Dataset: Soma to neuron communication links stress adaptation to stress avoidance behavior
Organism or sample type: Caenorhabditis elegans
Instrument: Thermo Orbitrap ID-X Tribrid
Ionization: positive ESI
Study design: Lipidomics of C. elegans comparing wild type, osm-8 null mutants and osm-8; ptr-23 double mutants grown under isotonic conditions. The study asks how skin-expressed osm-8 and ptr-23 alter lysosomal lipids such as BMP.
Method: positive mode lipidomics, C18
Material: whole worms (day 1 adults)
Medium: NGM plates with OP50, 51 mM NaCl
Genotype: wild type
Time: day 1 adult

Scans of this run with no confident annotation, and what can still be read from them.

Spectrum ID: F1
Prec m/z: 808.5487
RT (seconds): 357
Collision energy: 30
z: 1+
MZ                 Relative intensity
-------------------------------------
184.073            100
Tentative composition C45H79NO9P+.
Peak formulas, by exact mass: 184.073: C5H15NO4P+

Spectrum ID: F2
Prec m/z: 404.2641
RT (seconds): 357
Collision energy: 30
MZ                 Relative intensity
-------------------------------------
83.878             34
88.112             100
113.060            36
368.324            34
Tentative composition C20H38NO7+. A better scan would help confirm this. Confidence 0.85.
Peak formulas, by exact mass: 113.060: C6H9O2+; 88.112: C5H14N+

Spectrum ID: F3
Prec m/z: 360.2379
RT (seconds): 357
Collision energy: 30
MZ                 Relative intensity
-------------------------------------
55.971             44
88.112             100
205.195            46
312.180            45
Tentative composition C18H34NO6+. Confidence 0.52. The spectrum may be mixed.
Peak formulas, by exact mass: 312.180: C16H26NO5+ loss of C2H8O; 205.195: C15H25+ loss of C3H9NO6; 88.112: C5H14N+
